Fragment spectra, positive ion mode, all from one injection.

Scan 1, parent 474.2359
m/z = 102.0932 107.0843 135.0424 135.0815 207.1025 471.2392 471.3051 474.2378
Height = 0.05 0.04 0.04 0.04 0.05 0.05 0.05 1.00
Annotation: Ion C26H33N3NaO4+, likely [M+Na]+ of C26H33N3O4; structure open. Another ion of the same compound would help confirm this. (p = 0.75). Retention time: 312 s.

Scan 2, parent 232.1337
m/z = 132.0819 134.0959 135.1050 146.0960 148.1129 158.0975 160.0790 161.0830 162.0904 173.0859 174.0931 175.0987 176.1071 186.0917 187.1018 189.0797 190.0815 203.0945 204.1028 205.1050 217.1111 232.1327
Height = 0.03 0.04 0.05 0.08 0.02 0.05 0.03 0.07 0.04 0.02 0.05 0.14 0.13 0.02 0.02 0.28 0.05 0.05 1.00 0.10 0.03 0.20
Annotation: Losses from the precursor: C2H4 to 204.1028. Peaks explained: 204.1028 C12H14NO2+, 176.1071 C11H14NO+, 158.0975 C11H12N+. Ion C14H18NO2+, likely [M+H]+ of C14H17NO2; structure open. (p = 0.71). Retention time: 313 s.
Ranked candidates for C14H17NO2 [M+H]+: 6-ethoxy-2,2,4-trimethylquinolin-8-one, CCOC1=CC(=O)C2=NC(C)(C)C=C(C)C2=C1: 17% | other: 83%

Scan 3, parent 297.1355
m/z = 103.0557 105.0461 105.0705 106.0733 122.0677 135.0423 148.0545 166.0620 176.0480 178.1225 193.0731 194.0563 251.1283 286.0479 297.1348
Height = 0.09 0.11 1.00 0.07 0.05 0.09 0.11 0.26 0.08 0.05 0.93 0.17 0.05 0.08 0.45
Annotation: By mass alone: 105.0705 C8H9+. Formula candidates: C16H17N4O2+, score 0.48. Retention time: 315 s.

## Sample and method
Source given for the study: food metagenome
Acquired on: maXis
Preparation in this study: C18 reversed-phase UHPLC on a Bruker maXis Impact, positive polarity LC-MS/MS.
This injection: material: corsican honey; method: maXis Impact C18 RP-UHPLC positive mode; setting: food
Title: GFOP CMI workshop test data
